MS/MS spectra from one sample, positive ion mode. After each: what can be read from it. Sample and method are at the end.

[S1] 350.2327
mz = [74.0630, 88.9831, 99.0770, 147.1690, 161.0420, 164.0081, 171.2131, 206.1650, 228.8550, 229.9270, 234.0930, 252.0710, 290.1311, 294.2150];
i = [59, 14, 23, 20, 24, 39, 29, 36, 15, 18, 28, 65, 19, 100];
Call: Tentative composition C20H32NO4+. Much of the strong signal is not assigned to this ion. Retention 55.2 min.

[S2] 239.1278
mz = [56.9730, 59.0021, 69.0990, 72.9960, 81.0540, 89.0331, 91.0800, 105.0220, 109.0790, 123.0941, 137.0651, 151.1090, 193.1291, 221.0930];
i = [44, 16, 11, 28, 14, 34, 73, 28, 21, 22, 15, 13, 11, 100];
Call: Tentative composition C13H19O4+. Another ion of the same compound would help confirm this. Much of the strong signal is not assigned to this ion. Retention 55.2 min.

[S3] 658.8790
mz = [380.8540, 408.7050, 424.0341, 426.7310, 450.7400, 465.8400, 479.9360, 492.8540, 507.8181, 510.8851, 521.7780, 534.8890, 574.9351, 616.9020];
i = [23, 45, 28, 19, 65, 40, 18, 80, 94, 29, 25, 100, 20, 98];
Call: Reads as inorganic or metal-containing ion. Confidence 0.65. Retention 55.2 min.

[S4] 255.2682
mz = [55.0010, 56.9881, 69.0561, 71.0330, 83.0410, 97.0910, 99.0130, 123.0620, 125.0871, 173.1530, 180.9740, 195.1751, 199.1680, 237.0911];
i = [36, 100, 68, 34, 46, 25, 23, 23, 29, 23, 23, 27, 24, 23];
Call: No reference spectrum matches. No confident formula. Retention 55.2 min.

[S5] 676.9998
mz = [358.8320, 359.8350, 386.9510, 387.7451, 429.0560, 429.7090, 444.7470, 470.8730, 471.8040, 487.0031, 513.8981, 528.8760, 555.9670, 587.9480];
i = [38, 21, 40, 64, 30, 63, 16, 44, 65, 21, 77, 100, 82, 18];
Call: Reads as inorganic or metal-containing ion. Confidence 0.65. Retention 55.2 min.

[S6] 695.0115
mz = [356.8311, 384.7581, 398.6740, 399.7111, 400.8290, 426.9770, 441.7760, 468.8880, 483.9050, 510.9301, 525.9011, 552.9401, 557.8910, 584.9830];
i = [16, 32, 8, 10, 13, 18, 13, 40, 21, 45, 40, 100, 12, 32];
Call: Reads as inorganic or metal-containing ion. Confidence 0.65. Retention 55.2 min.

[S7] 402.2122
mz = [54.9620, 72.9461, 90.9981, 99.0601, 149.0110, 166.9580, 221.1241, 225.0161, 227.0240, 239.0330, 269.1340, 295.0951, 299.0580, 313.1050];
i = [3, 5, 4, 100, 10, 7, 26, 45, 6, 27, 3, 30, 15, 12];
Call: Reads as siloxane background ion. A better scan would help confirm this. Confidence 0.93. Retention 55.2 min.

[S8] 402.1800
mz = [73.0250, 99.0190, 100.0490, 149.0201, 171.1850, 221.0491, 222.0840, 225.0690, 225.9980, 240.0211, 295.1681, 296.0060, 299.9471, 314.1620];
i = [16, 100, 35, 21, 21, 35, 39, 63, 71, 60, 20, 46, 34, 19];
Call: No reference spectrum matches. No confident formula. Retention 55.2 min.

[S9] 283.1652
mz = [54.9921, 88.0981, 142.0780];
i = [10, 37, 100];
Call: Tentative composition C14H23N2O4+. A better scan would help confirm this. Confidence 0.73. Retention 55.2 min.
Chance of each structure for C7H11NO2 [2M+H]+: 1-morpholin-4-ylprop-2-en-1-one, C=CC(=O)N1CCOCC1 24% | other 76%
Assigned peaks: 142.0780 = C11H10+•

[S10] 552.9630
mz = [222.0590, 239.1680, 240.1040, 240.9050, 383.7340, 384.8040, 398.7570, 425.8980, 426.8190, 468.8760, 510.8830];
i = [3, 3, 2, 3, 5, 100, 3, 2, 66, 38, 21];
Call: Reads as inorganic or metal-containing ion. Confidence 0.65. Retention 55.2 min.

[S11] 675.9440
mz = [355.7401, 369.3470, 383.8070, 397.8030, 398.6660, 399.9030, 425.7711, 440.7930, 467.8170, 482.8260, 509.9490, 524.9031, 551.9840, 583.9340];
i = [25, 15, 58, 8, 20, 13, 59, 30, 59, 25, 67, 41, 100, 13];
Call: Reads as inorganic or metal-containing ion. Confidence 0.65. Retention 55.2 min.

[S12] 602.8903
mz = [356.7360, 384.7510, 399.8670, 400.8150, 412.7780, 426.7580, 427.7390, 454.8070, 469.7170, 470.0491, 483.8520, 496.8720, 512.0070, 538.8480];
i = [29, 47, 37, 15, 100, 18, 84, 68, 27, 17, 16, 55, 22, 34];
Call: Reads as inorganic or metal-containing ion. Confidence 0.65. Retention 55.2 min.

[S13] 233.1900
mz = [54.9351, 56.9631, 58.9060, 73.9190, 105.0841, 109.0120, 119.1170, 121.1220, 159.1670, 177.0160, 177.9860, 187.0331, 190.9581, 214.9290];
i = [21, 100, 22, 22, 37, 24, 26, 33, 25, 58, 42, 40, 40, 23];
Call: Tentative composition C16H25O+. Much of the strong signal is not assigned to this ion. Retention 55.2 min.

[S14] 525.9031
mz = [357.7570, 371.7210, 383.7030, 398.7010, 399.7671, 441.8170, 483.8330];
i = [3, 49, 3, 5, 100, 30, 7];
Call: Reads as inorganic or metal-containing ion. Confidence 0.65. Retention 55.2 min.

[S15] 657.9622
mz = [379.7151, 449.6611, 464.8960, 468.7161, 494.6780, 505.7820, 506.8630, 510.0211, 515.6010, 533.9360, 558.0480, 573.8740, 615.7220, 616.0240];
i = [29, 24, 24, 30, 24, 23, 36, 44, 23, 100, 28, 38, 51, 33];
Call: Reads as inorganic or metal-containing ion. Confidence 0.65. Retention 55.2 min.

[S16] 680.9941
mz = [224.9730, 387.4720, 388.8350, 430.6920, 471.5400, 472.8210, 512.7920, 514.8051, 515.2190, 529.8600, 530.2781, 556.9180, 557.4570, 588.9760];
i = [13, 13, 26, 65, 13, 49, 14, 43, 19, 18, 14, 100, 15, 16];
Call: Reads as inorganic or metal-containing ion. Confidence 0.65. Retention 55.2 min.

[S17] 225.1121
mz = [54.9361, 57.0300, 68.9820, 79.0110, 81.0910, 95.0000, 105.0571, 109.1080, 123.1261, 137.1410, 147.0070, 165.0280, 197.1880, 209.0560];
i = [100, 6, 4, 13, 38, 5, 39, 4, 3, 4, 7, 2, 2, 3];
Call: Composition C12H17O4+; not identified further. A better scan would help confirm this. Retention 55.2 min.

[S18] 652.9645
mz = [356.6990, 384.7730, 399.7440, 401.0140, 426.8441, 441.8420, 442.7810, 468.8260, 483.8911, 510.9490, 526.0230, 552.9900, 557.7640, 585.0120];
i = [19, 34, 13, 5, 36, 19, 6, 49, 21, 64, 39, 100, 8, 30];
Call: Reads as inorganic or metal-containing ion. Confidence 0.65. Retention 55.2 min.

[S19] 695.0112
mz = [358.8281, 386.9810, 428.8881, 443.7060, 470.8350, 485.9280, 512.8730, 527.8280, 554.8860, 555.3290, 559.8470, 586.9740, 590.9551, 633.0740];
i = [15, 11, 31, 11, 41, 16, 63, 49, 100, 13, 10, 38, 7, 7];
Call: Reads as inorganic or metal-containing ion. Confidence 0.65. Retention 55.2 min.

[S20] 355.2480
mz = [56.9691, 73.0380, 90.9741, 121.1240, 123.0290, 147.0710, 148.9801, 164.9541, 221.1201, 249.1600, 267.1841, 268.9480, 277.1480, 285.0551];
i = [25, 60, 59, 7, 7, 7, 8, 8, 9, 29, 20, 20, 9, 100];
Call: Tentative composition C20H35O5+. Another ion of the same compound would help confirm this. Much of the strong signal is not assigned to this ion. Retention 55.2 min.

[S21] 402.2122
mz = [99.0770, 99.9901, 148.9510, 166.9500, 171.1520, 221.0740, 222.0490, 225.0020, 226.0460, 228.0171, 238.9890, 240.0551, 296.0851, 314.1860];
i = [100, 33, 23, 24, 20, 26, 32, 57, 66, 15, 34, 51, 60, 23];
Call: Reads as siloxane background ion. A better scan would help confirm this. Confidence 0.93. Retention 55.2 min.

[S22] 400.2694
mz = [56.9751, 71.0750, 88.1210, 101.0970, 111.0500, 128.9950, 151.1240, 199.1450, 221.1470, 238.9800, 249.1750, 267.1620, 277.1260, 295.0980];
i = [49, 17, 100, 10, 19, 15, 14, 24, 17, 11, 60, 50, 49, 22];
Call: Tentative composition C21H38NO6+. Much of the strong signal is not assigned to this ion. Retention 55.2 min.

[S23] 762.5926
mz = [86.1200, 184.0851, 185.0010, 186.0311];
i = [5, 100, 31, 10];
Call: Tentatively the lipid PC 34:1 (C42H82NO8P, [M+H]+). The selected precursor is its M+2 isotope peak. Confidence 0.59. Retention 55.2 min.

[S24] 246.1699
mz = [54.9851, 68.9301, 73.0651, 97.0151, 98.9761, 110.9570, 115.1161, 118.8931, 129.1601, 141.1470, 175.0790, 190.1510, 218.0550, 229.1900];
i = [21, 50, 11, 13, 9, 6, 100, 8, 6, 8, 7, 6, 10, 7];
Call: Tentative composition C12H24NO4+. Much of the strong signal is not assigned to this ion. Retention 55.3 min.

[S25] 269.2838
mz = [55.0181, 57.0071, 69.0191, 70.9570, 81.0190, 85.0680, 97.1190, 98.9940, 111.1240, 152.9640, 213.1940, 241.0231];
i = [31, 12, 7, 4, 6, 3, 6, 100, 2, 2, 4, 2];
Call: Tentative composition C18H37O+. Much of the strong signal is not assigned to this ion. Retention 55.3 min.

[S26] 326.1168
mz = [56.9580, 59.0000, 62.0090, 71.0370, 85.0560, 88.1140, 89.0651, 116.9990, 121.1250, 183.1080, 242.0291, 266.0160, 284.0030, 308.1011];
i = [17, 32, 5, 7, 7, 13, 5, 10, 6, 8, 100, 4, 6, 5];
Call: Tentative composition C14H20N3O4S+. A better scan would help confirm this. Much of the strong signal is not assigned to this ion. Retention 55.3 min.

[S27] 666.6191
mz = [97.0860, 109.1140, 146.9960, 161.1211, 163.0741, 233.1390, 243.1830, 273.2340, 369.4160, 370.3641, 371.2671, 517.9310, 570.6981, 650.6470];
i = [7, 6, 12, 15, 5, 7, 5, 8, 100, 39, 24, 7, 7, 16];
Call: Composition C45H80NO2+; not identified further. A better scan would help confirm this. Much of the strong signal is not assigned to this ion. Retention 55.3 min.

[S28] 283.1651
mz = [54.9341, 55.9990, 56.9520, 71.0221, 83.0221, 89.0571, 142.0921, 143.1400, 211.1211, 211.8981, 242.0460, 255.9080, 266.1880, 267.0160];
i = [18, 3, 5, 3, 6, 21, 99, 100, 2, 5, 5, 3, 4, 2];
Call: Tentative composition C14H23N2O4+. A better scan would help confirm this. Much of the strong signal is not assigned to this ion. Retention 55.3 min.

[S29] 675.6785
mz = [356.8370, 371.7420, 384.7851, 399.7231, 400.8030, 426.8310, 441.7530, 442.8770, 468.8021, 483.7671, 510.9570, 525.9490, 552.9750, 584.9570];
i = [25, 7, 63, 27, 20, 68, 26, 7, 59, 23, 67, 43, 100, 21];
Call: Reads as inorganic or metal-containing ion. Confidence 0.65. Retention 55.3 min.

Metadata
Sample origin: Homo sapiens
Mass spectrometer: Orbitrap Eclipse
Study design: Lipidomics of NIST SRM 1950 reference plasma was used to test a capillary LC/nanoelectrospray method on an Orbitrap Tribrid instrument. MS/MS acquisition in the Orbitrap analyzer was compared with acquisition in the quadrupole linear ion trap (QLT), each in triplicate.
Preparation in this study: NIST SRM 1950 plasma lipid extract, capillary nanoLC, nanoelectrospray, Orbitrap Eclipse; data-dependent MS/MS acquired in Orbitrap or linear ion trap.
Method: MS/MS in quadrupole linear ion trap
Material: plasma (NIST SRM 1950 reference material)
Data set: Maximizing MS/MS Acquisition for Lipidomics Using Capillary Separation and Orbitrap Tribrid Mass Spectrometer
